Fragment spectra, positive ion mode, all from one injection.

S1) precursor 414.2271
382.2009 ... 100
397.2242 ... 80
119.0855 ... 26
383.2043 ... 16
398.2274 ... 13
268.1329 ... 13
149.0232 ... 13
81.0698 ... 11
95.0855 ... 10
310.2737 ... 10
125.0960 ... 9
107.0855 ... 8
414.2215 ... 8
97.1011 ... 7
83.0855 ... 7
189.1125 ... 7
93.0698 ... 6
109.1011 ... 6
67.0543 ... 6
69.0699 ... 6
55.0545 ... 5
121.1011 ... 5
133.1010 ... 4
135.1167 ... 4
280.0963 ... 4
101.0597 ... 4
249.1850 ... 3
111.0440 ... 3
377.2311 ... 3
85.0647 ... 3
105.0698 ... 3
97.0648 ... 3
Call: Mass differences fit CH4O to 382.2009. Formula candidates: C24H32NO5+ (86% of fragment height). If C24H32NO5+: assigned ions: 382.2009 C23H28NO4+, 268.1329 C17H18NO2+, 189.1125 C9H17O4+, 149.0232 C8H5O3+, 135.1167 C10H15+, 133.1010 C10H13+, 125.0960 C8H13O+, 121.1011 C9H13+, 119.0855 C9H11+, 109.1011 C8H13+, 107.0855 C8H11+, 97.1011 C7H13+, 95.0855 C7H11+, 93.0698 C7H9+, 83.0855 C6H11+, 81.0698 C6H9+, 69.0699 C5H9+, 67.0543 C5H7+, 55.0545 C4H7+. Retention 5.5 min.

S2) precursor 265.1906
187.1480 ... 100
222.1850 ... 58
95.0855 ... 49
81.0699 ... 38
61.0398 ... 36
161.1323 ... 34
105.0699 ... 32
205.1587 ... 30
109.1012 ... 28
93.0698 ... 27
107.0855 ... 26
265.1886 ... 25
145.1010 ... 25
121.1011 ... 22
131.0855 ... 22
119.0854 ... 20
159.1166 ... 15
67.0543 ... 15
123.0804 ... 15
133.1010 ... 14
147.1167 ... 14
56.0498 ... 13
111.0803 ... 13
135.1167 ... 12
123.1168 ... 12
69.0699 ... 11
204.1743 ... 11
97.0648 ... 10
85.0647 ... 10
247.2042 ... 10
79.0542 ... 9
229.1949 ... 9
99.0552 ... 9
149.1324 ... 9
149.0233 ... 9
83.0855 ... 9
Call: Best ion formula, uncertain: C15H25N2O2+. This spectrum alone may not be enough to confirm it. Estimated probability 0.59. Retention 6.0 min.
Peak assignments: 56.0498 = C3H6N+; 67.0543 = C5H7+; 69.0699 = C5H9+; 79.0542 = C6H7+; 81.0699 = C6H9+; 83.0855 = C6H11+; 85.0647 = C5H9O+; 93.0698 = C7H9+; 95.0855 = C7H11+; 97.0648 = C6H9O+; 99.0552 = C4H7N2O+; 105.0699 = C8H9+; 107.0855 = C8H11+; 109.1012 = C8H13+; 111.0803 = C7H11O+; 119.0854 = C9H11+; 121.1011 = C9H13+; 123.0804 = C8H11O+; 123.1168 = C9H15+; 131.0855 = C10H11+; 133.1010 = C10H13+; 135.1167 = C10H15+; 145.1010 = C11H13+; 147.1167 = C11H15+; 149.1324 = C11H17+; 159.1166 = C12H15+; 161.1323 = C12H17+; 187.1480 = C14H19+; 204.1743 = C14H22N+; 205.1587 = C14H21O+; 222.1850 = C14H24NO+; 265.1886 = C15H25N2O2+ (precursor)

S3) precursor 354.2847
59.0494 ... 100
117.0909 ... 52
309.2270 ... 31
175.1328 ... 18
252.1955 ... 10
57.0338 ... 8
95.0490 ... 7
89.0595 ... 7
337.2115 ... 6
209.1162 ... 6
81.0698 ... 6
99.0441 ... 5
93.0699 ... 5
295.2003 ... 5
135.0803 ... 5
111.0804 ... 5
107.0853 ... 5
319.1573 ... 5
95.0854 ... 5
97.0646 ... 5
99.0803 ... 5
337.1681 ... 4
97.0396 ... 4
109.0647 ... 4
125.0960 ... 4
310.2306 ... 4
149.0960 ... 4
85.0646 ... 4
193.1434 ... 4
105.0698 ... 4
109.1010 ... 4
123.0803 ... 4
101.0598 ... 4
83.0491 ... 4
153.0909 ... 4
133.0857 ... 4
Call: C17H40NO6+; most likely C17H36O6 as [M+NH4]+. No structure assigned. Estimated probability 0.89. Retention 3.7 min.
Peak assignments: 57.0338 = C3H5O+; 59.0494 = C3H7O+; 81.0698 = C6H9+; 85.0646 = C5H9O+; 89.0595 = C4H9O2+; 93.0699 = C7H9+; 95.0490 = C6H7O+; 95.0854 = C7H11+; 97.0646 = C6H9O+; 99.0441 = C5H7O2+; 99.0803 = C6H11O+; 107.0853 = C8H11+; 109.0647 = C7H9O+; 111.0804 = C7H11O+; 117.0909 = C6H13O2+; 125.0960 = C8H13O+; 135.0803 = C9H11O+; 149.0960 = C10H13O+; 175.1328 = C9H19O3+; 252.1955 = C15H26NO2+; 309.2270 = C15H33O6+
Candidates for C17H36O6 [M+NH4]+, with the chance of each: CCOCC(C)OCC(C)OCC(C)OCC(C)OCC(C)O (0.46); CCOC(C)COC(C)COC(C)COC(C)COC(C)CO (0.29); something else (0.25)

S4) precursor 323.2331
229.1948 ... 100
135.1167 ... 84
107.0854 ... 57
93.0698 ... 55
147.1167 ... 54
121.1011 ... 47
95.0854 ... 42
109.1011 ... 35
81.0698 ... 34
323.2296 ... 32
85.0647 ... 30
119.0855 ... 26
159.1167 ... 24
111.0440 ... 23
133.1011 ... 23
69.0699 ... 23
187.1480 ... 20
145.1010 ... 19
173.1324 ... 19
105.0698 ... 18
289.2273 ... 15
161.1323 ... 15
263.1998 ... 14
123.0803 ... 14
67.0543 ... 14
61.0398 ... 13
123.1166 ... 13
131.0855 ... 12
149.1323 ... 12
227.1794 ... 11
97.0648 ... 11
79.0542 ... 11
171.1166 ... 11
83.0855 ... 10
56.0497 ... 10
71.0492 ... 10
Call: Small ions: 173.1324 C13H17+, 171.1166 C13H15+, 161.1323 C12H17+, 159.1167 C12H15+, 149.1323 C11H17+, 147.1167 C11H15+, 145.1010 C11H13+, 135.1167 C10H15+, 133.1011 C10H13+, 131.0855 C10H11+, 123.1166 C9H15+, 123.0803 C8H11O+, 121.1011 C9H13+, 119.0855 C9H11+, 111.0440 C6H7O2+, 109.1011 C8H13+, 107.0854 C8H11+, 105.0698 C8H9+, 97.0648 C6H9O+, 95.0854 C7H11+, 93.0698 C7H9+, 85.0647 C5H9O+, 83.0855 C6H11+, 81.0698 C6H9+, 79.0542 C6H7+, 71.0492 C4H7O+, 69.0699 C5H9+, 67.0543 C5H7+, 56.0497 C3H6N+. Formula candidates: C18H31N2O3+ (100% of fragment height). Retention 6.0 min.

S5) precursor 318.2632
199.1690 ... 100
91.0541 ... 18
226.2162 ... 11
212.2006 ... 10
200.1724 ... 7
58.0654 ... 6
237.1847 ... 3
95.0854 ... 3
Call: Best ion formula, uncertain: C17H36NO4+. This ion alone may not settle the call. Estimated probability 0.79. Retention 4.8 min.
Peak assignments: 58.0654 = C3H8N+; 91.0541 = C7H7+; 199.1690 = C12H23O2+; 212.2006 = C13H26NO+; 226.2162 = C14H28NO+

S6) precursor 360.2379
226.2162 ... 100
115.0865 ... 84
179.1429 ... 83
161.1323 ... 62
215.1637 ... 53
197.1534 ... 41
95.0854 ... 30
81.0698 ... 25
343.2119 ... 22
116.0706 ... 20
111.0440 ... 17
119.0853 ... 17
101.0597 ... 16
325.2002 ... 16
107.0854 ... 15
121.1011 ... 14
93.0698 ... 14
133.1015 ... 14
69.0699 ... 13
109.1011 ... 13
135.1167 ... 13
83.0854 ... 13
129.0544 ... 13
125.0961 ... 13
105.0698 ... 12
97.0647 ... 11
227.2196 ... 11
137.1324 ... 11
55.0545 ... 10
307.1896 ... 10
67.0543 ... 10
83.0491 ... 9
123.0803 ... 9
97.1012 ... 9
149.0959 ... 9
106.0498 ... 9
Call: Best ion formula, uncertain: C18H34NO6+. Estimated probability 0.83. Retention 5.4 min.
Peak assignments: 55.0545 = C4H7+; 67.0543 = C5H7+; 69.0699 = C5H9+; 81.0698 = C6H9+; 83.0491 = C5H7O+; 83.0854 = C6H11+; 93.0698 = C7H9+; 95.0854 = C7H11+; 97.0647 = C6H9O+; 97.1012 = C7H13+; 101.0597 = C5H9O2+; 105.0698 = C8H9+; 107.0854 = C8H11+; 109.1011 = C8H13+; 111.0440 = C6H7O2+; 119.0853 = C9H11+; 121.1011 = C9H13+; 123.0803 = C8H11O+; 125.0961 = C8H13O+; 129.0544 = C6H9O3+; 133.1015 = C10H13+; 135.1167 = C10H15+; 137.1324 = C10H17+; 149.0959 = C10H13O+; 161.1323 = C12H17+; 179.1429 = C12H19O+; 197.1534 = C12H21O2+; 215.1637 = C12H23O3+; 226.2162 = C14H28NO+; 307.1896 = C18H27O4+; 325.2002 = C18H29O5+; 343.2119 = C18H31O6+

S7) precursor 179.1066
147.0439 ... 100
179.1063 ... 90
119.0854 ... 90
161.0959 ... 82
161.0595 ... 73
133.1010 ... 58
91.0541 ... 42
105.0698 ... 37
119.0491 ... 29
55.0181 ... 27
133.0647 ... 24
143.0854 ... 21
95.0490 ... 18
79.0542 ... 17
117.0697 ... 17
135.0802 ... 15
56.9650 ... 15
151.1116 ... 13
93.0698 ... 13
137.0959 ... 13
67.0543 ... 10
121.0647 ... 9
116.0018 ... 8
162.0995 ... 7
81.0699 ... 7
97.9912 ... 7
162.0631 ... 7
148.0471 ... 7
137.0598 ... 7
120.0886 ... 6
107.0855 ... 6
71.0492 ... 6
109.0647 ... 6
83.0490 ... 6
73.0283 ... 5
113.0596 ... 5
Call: C11H15O2+; most likely C11H14O2 as [M+H]+. No structure assigned. Estimated probability 0.72. Retention 3.4 min.
Peak assignments: 55.0181 = C3H3O+; 67.0543 = C5H7+; 71.0492 = C4H7O+; 73.0283 = C3H5O2+; 79.0542 = C6H7+; 81.0699 = C6H9+; 83.0490 = C5H7O+; 91.0541 = C7H7+; 93.0698 = C7H9+; 95.0490 = C6H7O+; 105.0698 = C8H9+; 107.0855 = C8H11+; 109.0647 = C7H9O+; 113.0596 = C6H9O2+; 117.0697 = C9H9+; 119.0491 = C8H7O+; 119.0854 = C9H11+; 121.0647 = C8H9O+; 133.0647 = C9H9O+; 133.1010 = C10H13+; 135.0802 = C9H11O+; 137.0598 = C8H9O2+; 137.0959 = C9H13O+; 143.0854 = C11H11+; 151.1116 = C10H15O+; 161.0959 = C11H13O+; 179.1063 = C11H15O2+ (precursor)

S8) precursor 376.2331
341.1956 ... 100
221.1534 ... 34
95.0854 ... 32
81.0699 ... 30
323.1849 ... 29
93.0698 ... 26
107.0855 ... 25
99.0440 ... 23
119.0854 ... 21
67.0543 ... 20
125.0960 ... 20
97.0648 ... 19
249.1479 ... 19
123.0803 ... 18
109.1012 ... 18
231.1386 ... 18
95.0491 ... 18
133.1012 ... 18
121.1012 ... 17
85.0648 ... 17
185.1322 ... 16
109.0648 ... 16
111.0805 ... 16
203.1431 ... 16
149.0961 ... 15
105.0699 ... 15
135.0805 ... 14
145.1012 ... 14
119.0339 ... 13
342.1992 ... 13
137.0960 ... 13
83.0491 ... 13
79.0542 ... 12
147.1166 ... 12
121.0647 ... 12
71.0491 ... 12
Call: Best ion formula, uncertain: C18H34NO7+. A better scan would help confirm this. Estimated probability 0.52. Retention 4.3 min.
Peak assignments: 67.0543 = C5H7+; 71.0491 = C4H7O+; 79.0542 = C6H7+; 81.0699 = C6H9+; 83.0491 = C5H7O+; 85.0648 = C5H9O+; 93.0698 = C7H9+; 95.0491 = C6H7O+; 95.0854 = C7H11+; 97.0648 = C6H9O+; 99.0440 = C5H7O2+; 105.0699 = C8H9+; 107.0855 = C8H11+; 109.0648 = C7H9O+; 109.1012 = C8H13+; 111.0805 = C7H11O+; 119.0339 = C4H7O4+; 119.0854 = C9H11+; 121.0647 = C8H9O+; 121.1012 = C9H13+; 123.0803 = C8H11O+; 125.0960 = C8H13O+; 133.1012 = C10H13+; 135.0805 = C9H11O+; 137.0960 = C9H13O+; 145.1012 = C11H13+; 147.1166 = C11H15+; 149.0961 = C10H13O+; 185.1322 = C14H17+; 203.1431 = C14H19O+; 231.1386 = C15H19O2+; 249.1479 = C15H21O3+; 323.1849 = C18H27O5+; 341.1956 = C18H29O6+

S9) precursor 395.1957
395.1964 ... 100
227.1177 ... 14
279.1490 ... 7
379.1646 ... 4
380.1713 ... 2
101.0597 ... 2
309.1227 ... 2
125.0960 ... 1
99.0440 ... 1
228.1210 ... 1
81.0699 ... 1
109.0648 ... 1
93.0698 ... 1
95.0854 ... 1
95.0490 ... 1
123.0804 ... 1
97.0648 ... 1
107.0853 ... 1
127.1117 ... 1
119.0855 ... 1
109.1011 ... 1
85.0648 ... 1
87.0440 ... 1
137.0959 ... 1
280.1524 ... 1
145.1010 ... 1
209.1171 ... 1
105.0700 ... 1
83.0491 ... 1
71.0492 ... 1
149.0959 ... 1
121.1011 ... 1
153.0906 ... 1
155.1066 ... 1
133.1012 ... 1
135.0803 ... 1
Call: C23H27N2O4+; most likely C23H26N2O4 as [M+H]+. No structure assigned. Estimated probability 0.81. Retention 4.6 min.
Peak assignments: 71.0492 = C4H7O+; 81.0699 = C6H9+; 83.0491 = C5H7O+; 85.0648 = C5H9O+; 87.0440 = C4H7O2+; 93.0698 = C7H9+; 95.0490 = C6H7O+; 95.0854 = C7H11+; 97.0648 = C6H9O+; 99.0440 = C5H7O2+; 101.0597 = C5H9O2+; 105.0700 = C8H9+; 107.0853 = C8H11+; 109.0648 = C7H9O+; 109.1011 = C8H13+; 119.0855 = C9H11+; 121.1011 = C9H13+; 123.0804 = C8H11O+; 125.0960 = C8H13O+; 127.1117 = C8H15O+; 133.1012 = C10H13+; 135.0803 = C9H11O+; 137.0959 = C9H13O+; 145.1010 = C11H13+; 149.0959 = C10H13O+; 153.0906 = C9H13O2+; 155.1066 = C9H15O2+; 209.1171 = C12H17O3+; 227.1177 = C14H15N2O+; 279.1490 = C18H19N2O+; 309.1227 = C18H17N2O3+; 379.1646 = C22H23N2O4+; 380.1713 = C22H24N2O4+•; 395.1964 = C23H27N2O4+ (precursor)

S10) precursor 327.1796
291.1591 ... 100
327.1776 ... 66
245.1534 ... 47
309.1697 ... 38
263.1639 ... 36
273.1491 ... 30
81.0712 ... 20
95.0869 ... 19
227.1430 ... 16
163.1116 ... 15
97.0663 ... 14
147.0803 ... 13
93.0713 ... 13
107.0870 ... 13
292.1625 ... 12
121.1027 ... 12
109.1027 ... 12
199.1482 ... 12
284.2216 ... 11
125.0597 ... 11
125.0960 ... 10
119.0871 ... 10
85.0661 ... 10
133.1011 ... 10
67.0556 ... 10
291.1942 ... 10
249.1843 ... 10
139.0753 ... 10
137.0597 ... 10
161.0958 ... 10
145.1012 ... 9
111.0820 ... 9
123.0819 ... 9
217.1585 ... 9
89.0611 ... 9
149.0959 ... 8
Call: Mass differences fit H2O to 309.1697, 2 H2O to 291.1591, 3 H2O to 273.1491, CH2O2 + H2O to 263.1639. Formula candidates: C17H27O6+ (63% of fragment height). Top candidate: [M+H]+ of C17H26O6. If C17H27O6+: main product ions: 309.1697 C17H25O5+, 291.1591 C17H23O4+, 273.1491 C17H21O3+, 263.1639 C16H23O3+, 249.1843 C16H25O2+, 245.1534 C16H21O2+, 227.1430 C16H19O+, 217.1585 C15H21O+, 199.1482 C15H19+, 163.1116 C11H15O+, 161.0958 C11H13O+, 149.0959 C10H13O+, 147.0803 C10H11O+, 145.1012 C11H13+, 139.0753 C8H11O2+, 137.0597 C8H9O2+, 133.1011 C10H13+, 125.0960 C8H13O+, 125.0597 C7H9O2+. Retention 4.5 min.

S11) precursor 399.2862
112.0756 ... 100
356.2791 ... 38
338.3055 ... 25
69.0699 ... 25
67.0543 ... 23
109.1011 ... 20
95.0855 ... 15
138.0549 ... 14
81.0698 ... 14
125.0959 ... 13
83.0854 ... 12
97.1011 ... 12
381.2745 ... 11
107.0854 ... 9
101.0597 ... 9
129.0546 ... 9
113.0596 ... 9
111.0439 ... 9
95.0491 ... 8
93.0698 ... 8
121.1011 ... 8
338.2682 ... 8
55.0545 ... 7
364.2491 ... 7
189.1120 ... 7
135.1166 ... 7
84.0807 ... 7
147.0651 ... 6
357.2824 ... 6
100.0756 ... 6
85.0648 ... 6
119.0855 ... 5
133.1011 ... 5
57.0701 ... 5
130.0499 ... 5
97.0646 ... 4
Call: Formula candidates: C21H39N2O5+ (94% of fragment height). Top candidate: [M+H]+ of C21H38N2O5. If C21H39N2O5+: peaks explained: 381.2745 C21H37N2O4+, 364.2491 C21H34NO4+, 356.2791 C20H38NO4+, 338.2682 C20H36NO3+, 189.1120 C9H17O4+, 147.0651 C6H11O4+, 138.0549 C7H8NO2+, 135.1166 C10H15+, 133.1011 C10H13+, 130.0499 C5H8NO3+, 129.0546 C6H9O3+, 125.0959 C8H13O+, 121.1011 C9H13+, 119.0855 C9H11+, 113.0596 C6H9O2+, 112.0756 C6H10NO+, 111.0439 C6H7O2+, 109.1011 C8H13+, 107.0854 C8H11+, 101.0597 C5H9O2+, 100.0756 C5H10NO+, 97.1011 C7H13+, 97.0646 C6H9O+, 95.0855 C7H11+, 95.0491 C6H7O+, 93.0698 C7H9+, 85.0648 C5H9O+, 84.0807 C5H10N+, 83.0854 C6H11+, 81.0698 C6H9+, 69.0699 C5H9+, 67.0543 C5H7+, 57.0701 C4H9+, 55.0545 C4H7+. Retention 5.6 min.

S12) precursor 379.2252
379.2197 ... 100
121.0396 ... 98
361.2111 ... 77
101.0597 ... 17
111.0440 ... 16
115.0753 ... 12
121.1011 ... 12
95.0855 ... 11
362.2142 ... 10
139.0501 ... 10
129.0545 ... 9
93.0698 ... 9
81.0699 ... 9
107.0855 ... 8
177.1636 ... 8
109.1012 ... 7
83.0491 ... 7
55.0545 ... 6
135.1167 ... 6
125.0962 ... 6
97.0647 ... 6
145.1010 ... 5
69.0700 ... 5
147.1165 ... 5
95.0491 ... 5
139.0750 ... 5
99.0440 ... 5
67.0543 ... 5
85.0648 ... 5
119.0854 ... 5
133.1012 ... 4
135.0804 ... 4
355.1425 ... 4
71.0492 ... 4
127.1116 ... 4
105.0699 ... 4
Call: Small ions: 147.1165 C11H15+, 145.1010 C11H13+, 139.0501 C6H7N2O2+, 135.1167 C10H15+, 129.0545 C6H9O3+, 125.0962 C8H13O+, 121.1011 C9H13+, 115.0753 C6H11O2+, 111.0440 C6H7O2+, 109.1012 C8H13+, 107.0855 C8H11+, 101.0597 C5H9O2+, 97.0647 C6H9O+, 95.0855 C7H11+, 93.0698 C7H9+, 83.0491 C5H7O+, 81.0699 C6H9+, 69.0700 C5H9+, 55.0545 C4H7+. Retention 4.7 min.

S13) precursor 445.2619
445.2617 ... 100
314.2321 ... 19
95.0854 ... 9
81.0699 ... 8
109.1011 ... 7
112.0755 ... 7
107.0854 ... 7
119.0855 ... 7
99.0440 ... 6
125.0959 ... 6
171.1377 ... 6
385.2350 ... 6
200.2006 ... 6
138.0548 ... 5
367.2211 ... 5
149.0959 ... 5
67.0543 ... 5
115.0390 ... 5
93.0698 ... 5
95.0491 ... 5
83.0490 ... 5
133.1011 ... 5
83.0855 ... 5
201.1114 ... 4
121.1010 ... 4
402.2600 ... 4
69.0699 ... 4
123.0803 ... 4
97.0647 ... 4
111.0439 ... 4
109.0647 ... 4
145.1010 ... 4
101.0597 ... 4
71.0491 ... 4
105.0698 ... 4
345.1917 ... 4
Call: Small ions: 171.1377 C10H19O2+, 149.0959 C10H13O+, 145.1010 C11H13+, 138.0548 C7H8NO2+, 133.1011 C10H13+, 125.0959 C8H13O+, 123.0803 C8H11O+, 121.1010 C9H13+, 119.0855 C9H11+, 115.0390 C5H7O3+, 112.0755 C6H10NO+, 111.0439 C6H7O2+, 109.1011 C8H13+, 109.0647 C7H9O+, 107.0854 C8H11+, 105.0698 C8H9+, 101.0597 C5H9O2+, 99.0440 C5H7O2+, 97.0647 C6H9O+, 95.0854 C7H11+, 95.0491 C6H7O+, 93.0698 C7H9+, 83.0855 C6H11+, 83.0490 C5H7O+, 81.0699 C6H9+, 71.0491 C4H7O+, 69.0699 C5H9+, 67.0543 C5H7+. Retention 4.8 min.

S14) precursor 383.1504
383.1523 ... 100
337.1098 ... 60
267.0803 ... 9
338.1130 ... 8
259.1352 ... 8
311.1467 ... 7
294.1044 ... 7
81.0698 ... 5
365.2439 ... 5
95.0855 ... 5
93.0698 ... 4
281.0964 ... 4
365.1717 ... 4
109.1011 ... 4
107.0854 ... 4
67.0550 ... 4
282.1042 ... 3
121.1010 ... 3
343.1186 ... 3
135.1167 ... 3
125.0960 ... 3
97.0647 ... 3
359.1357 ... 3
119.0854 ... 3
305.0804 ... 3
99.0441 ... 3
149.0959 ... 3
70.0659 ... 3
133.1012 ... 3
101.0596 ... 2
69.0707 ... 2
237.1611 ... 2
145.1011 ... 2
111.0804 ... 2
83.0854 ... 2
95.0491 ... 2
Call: C22H24ClN2O2+; most likely C22H23ClN2O2 as [M+H]+. No structure assigned. Likely class: Benzazepines. Estimated probability 0.81. Retention 4.8 min.
Peak assignments: 67.0550 = C5H7+; 69.0707 = C5H9+; 70.0659 = C4H8N+; 81.0698 = C6H9+; 93.0698 = C7H9+; 95.0855 = C7H11+; 97.0647 = C6H9O+; 99.0441 = C5H7O2+; 101.0596 = C5H9O2+; 107.0854 = C8H11+; 109.1011 = C8H13+; 119.0854 = C9H11+; 121.1010 = C9H13+; 125.0960 = C8H13O+; 133.1012 = C10H13+; 135.1167 = C10H15+; 145.1011 = C11H13+; 149.0959 = C10H13O+; 259.1352 = C19H17N+•; 267.0803 = C17H14ClN+•; 282.1042 = C18H17ClN+; 294.1044 = C19H17ClN+; 337.1098 = C20H18ClN2O+; 383.1523 = C22H24ClN2O2+ (precursor)

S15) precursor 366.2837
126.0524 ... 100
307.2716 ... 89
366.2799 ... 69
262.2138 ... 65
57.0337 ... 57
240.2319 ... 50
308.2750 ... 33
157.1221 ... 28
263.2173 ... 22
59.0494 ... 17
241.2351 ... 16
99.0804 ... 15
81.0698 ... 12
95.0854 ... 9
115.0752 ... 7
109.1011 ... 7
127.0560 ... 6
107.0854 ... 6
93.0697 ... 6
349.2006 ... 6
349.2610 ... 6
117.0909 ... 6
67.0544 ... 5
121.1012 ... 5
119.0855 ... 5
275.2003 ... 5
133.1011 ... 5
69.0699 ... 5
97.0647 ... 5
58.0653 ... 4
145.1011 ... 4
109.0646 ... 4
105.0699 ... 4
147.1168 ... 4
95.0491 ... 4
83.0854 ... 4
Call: Best ion formula, uncertain: C18H40NO6+. A better scan would help confirm this. Retention 5.1 min.

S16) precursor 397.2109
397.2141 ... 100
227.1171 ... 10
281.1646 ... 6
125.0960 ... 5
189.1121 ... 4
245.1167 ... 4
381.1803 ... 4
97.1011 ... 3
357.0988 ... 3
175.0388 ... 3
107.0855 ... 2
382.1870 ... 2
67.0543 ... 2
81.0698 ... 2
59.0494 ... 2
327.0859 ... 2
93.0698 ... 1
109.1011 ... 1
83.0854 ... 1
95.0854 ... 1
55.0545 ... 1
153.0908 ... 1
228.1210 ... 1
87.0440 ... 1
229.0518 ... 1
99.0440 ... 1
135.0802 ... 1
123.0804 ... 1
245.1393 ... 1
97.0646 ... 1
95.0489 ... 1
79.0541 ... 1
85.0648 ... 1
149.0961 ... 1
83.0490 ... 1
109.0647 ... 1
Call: Small ions: 149.0961 C10H13O+, 135.0802 C9H11O+, 125.0960 C8H13O+, 123.0804 C8H11O+, 109.1011 C8H13+, 109.0647 C7H9O+, 107.0855 C8H11+, 99.0440 C5H7O2+, 97.1011 C7H13+, 97.0646 C6H9O+, 95.0854 C7H11+, 95.0489 C6H7O+, 93.0698 C7H9+, 87.0440 C4H7O2+, 85.0648 C5H9O+, 83.0854 C6H11+, 83.0490 C5H7O+, 81.0698 C6H9+, 79.0541 C6H7+, 67.0543 C5H7+, 59.0494 C3H7O+, 55.0545 C4H7+. Formula candidates: C23H29N2O4+ (91% of fragment height). Retention 4.7 min.

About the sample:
Source given for the study: built environment
MS platform: Q Exactive
Surface location: stair_handrail
Setting: office building
Extract: 50% ethanol
Method: C18 positive ESI Q Exactive Plus
Material: metal surface swab
Project: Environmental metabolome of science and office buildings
Tags: built environment
